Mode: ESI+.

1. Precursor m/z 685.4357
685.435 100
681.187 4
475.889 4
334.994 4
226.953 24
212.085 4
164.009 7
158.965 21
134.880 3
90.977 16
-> The ion is C42H63NaO4P+. This ion alone may not settle the call. Retention 461 s.

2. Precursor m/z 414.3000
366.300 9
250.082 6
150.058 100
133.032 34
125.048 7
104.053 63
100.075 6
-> Ion formula probably C26H40NO3+. Possibly formed in the source. Much of the strong signal is not assigned to this ion. Retention 341 s.

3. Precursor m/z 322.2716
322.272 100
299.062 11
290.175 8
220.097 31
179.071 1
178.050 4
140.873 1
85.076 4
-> The ion is C18H37NNaO2+. This ion alone may not settle the call. Retention 332 s.

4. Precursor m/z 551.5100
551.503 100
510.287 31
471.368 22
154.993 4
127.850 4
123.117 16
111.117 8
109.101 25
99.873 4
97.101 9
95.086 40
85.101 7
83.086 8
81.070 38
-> By mass alone: 123.117 C9H15+, 111.117 C8H15+, 109.101 C8H13+, 97.101 C7H13+, 95.086 C7H11+, 85.101 C6H13+, 83.086 C6H11+, 81.070 C6H9+. No formula scored well. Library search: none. Retention 336 s.

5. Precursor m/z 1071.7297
695.495 15
685.448 34
596.429 35
483.344 50
441.270 28
370.259 100
342.264 18
328.187 13 C15H26N3O5+
245.186 6 C12H25N2O3+
240.233 22 C15H30NO+
227.175 34 C12H23N2O2+
201.124 17 C9H17N2O3+
199.181 33 C11H23N2O+
102.055 15 C4H8NO2+
86.097 90 C5H12N+
84.045 6 C4H6NO+
-> Tentatively CCC(C)CCCCCCCCC(O)CC(=O)NC(CCC(=O)O)C(=O)NC(CC(C)C)C(=O)NC(CC(C)C)C(=O)NC(C(=O)NC(CC(=O)O)C(=O)NC(CC(C)C)C(=O)NC(CC(C)C)C(=O)O)C(C)C or a related isomer (C53H95N7O14, [M+NH4]+). Retention 331 s.
Chance of each structure for C53H95N7O14 [M+NH4]+: CCC(C)CCCCCCCCC(O)CC(=O)NC(CCC(=O)O)C(=O)NC(CC(C)C)C(=O)NC(CC(C)C)C(=O)NC(C(=O)NC(CC(=O)O)C(=O)NC(CC(C)C)C(=O)NC(CC(C)C)C(=O)O)C(C)C: 20%; CC(C)CCCCCCCCCC(O)CC(=O)NC(CCC(=O)O)C(=O)NC(CC(C)C)C(=O)NC(CC(C)C)C(=O)NC(C(=O)NC(CC(=O)O)C(=O)NC(CC(C)C)C(=O)NC(CC(C)C)C(=O)O)C(C)C: 10%; Gageostatin B, CCC(C)CC(C)CCCCCC(O)CC(=O)NC(CCC(=O)O)C(=O)NC(CC(C)C)C(=O)NC(CC(C)C)C(=O)NC(C(=O)NC(CC(=O)O)C(=O)NC(CC(C)C)C(=O)NC(CC(C)C)C(=O)O)C(C)C: 5%; none of these: 65%

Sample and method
Sample origin: Bacillus subtilis
Instrument: Q Exactive
This injection: genotype: wild type; medium: LB agar; time: 96 h
Study: Pseud Bac timecourse 2
MassIVE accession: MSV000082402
